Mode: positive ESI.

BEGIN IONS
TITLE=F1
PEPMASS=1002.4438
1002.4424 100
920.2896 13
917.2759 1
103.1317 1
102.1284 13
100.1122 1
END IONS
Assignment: Fragments with one fitting formula: 102.1284 C6H16N+, 100.1122 C6H14N+. It comes off at 10.5 min.

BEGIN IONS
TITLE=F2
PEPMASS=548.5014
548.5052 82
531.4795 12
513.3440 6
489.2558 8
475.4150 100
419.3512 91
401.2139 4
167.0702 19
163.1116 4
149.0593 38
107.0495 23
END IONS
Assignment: Likely Irganox 1076, CCCCCCCCCCCCCCCCCCOC(=O)CCc1cc(C(C)(C)C)c(O)c(C(C)(C)C)c1 or a close isomer (C35H62O3, [M+NH4]+). Likely class: Fatty Acyls. (p = 0.87). It comes off at 11.5 min.
Chance of each structure for C35H62O3 [M+NH4]+: 0.38 Irganox 1076, CCCCCCCCCCCCCCCCCCOC(=O)CCc1cc(C(C)(C)C)c(O)c(C(C)(C)C)c1; 0.03 octadecyl 3-(2,3-ditert-butyl-4-hydroxyphenyl)propanoate, CCCCCCCCCCCCCCCCCCOC(=O)CCc1ccc(O)c(C(C)(C)C)c1C(C)(C)C; 0.59 none of these
Annotated peaks: 107.0495: C7H7O+; 149.0593: C9H9O2+; 163.1116: C11H15O+; 167.0702: C9H11O3+; 419.3512: C27H47O3+; 475.4150: C31H55O3+ (loss of C4H11N); 531.4795: C35H63O3+ (loss of NH3); 548.5052: precursor

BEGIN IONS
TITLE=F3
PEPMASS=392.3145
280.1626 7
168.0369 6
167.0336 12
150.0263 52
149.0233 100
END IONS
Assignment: Ion formula probably C24H42NO3+. This spectrum alone may not be enough to confirm it. (p = 0.76). It comes off at 11.6 min.
Annotated peaks: 149.0233: C8H5O3+

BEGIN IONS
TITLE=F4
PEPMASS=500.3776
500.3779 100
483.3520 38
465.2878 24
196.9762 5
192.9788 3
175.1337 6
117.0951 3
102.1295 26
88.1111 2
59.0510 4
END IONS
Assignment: Ion formula probably C24H54NO9+. A better scan would help confirm this. It comes off at 12.9 min.

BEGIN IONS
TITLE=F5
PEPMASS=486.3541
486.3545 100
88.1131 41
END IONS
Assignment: Ion formula probably C28H49NNaO4+. This ion alone may not settle the call. It comes off at 14.0 min.

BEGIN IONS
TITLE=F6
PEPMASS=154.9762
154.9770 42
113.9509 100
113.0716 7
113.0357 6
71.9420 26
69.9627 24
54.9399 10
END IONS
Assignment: Likely inorganic or metal-containing ion. (p = 0.80). It comes off at 14.1 min.

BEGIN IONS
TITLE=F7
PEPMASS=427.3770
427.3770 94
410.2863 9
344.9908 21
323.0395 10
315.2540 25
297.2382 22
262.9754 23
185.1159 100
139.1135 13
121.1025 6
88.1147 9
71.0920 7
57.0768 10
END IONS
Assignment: Likely formula C26H50O4 ([M+H]+, ion C26H51O4+). It comes off at 14.6 min.

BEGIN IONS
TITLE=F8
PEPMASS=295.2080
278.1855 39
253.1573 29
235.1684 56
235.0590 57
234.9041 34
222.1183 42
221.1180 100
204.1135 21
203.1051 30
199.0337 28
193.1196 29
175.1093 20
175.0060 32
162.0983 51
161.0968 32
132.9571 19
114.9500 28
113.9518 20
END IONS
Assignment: No confident match or formula. It comes off at 15.4 min.

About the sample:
Study organism: Homo sapiens
Data set: Metabolomics Workbench ST000708 - GNPS - Metabolic effects of weight reduction of very low energy diet vs dietary counseling
Accession: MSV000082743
